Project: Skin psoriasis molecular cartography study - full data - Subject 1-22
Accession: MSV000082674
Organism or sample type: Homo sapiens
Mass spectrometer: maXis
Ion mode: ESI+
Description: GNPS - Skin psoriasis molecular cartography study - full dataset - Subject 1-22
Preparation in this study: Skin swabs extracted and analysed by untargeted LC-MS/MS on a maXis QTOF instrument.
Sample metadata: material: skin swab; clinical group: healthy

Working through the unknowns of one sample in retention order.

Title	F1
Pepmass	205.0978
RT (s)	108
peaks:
118.060 = 5
144.077 = 8
146.058 = 7
159.092 = 6 "C10H11N2+ loss of CH2O2"
160.092 = 3
170.061 = 5 "C11H8NO+ loss of H2O + NH3"
187.898 = 5
188.070 = 100 "C11H10NO2+ loss of NH3"
189.075 = 15
205.097 = 23 "C11H13N2O2+ precursor"
Call: Tentatively Tryptophan, NC(Cc1c[nH]c2ccccc12)C(=O)O (C11H12N2O2, [M+H]+). A better scan would help confirm this.
Chance of each structure for C11H12N2O2 [M+H]+: Tryptophan, NC(Cc1c[nH]c2ccccc12)C(=O)O (68%); none of these (32%)

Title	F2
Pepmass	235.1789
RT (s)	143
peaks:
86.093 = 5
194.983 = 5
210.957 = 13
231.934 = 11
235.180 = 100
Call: Tentative composition C14H23N2O+. A better scan would help confirm this.

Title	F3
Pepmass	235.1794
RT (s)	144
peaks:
86.096 = 25 "C5H12N+"
125.032 = 5
176.971 = 6
207.051 = 2
217.108 = 5
235.182 = 100 "C14H23N2O+ precursor"
Call: C14H23N2O+; most likely C14H22N2O as [M+H]+. No structure assigned.

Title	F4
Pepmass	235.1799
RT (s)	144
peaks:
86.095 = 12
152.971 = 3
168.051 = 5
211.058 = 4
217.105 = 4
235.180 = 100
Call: Tentative composition C14H23N2O+. A better scan would help confirm this.

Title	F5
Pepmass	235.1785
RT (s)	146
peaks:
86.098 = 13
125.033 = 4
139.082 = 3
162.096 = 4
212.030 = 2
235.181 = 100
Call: Tentative composition C14H23N2O+. A better scan would help confirm this.

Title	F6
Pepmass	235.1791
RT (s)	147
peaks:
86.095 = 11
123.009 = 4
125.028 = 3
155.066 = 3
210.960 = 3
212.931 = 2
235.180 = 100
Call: Tentative composition C14H23N2O+. A better scan would help confirm this.

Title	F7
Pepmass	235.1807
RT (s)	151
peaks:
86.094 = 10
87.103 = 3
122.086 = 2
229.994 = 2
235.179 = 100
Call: C14H23N2O+; most likely C14H22N2O as [M+H]+. No structure assigned.

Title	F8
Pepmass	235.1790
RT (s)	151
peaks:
86.095 = 12 "C5H12N+"
87.101 = 1
118.000 = 1
125.036 = 1
235.179 = 100 "C14H23N2O+ precursor"
Call: C14H23N2O+; most likely C14H22N2O as [M+H]+. No structure assigned.

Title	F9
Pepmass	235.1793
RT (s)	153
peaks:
86.095 = 10 "C5H12N+"
117.996 = 1
125.032 = 1
184.965 = 1
189.999 = 1
192.943 = 1
201.149 = 1
208.866 = 1
216.058 = 1
235.180 = 100 "C14H23N2O+ precursor"
Call: C14H23N2O+; most likely C14H22N2O as [M+H]+. No structure assigned. A better scan would help confirm this.

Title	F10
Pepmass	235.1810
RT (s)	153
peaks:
86.096 = 11 "C5H12N+"
121.008 = 1
125.029 = 1
207.152 = 1
217.101 = 1
229.993 = 1
233.173 = 1
235.179 = 100
Call: Tentative composition C14H23N2O+. Class: Benzene and substituted derivatives.

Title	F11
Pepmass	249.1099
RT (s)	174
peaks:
99.041 = 10 "C3H8NaO2+"
131.085 = 8 "C10H11+"
159.080 = 5 "C11H11O+ loss of CH7NaO3"
171.103 = 11
203.067 = 4 "C10H12NaO3+ loss of C2H6O"
224.932 = 16
231.098 = 12 "C12H16NaO3+ loss of H2O"
233.152 = 10
249.109 = 100 "C12H18NaO4+ precursor"
Call: Tentative composition C12H18NaO4+.

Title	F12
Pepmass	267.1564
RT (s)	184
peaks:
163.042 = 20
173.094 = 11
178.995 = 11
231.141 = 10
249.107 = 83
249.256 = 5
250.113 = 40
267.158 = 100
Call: The ion is C13H24NaO4+. A better scan would help confirm this. Much of the strong signal is not assigned to this ion.

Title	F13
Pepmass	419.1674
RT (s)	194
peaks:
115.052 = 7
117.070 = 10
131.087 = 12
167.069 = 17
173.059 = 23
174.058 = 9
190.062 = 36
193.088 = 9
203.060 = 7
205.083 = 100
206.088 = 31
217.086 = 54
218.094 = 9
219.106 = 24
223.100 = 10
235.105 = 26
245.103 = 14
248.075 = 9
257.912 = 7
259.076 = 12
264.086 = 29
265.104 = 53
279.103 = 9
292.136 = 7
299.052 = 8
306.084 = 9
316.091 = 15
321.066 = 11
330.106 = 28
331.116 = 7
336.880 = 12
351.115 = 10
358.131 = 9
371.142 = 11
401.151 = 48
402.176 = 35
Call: The ion is C22H27O8+. A better scan would help confirm this. Much of the strong signal is not assigned to this ion.

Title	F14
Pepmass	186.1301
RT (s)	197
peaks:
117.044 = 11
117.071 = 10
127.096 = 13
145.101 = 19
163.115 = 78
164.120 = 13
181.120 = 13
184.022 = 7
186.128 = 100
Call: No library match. No formula scored well.

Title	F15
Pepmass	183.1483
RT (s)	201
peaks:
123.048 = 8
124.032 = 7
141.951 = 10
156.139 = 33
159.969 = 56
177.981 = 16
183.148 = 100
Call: Tentative composition C10H19N2O+.

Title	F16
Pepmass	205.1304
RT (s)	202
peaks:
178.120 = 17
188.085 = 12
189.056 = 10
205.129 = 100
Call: The ion is C10H18N2NaO+. A better scan would help confirm this.
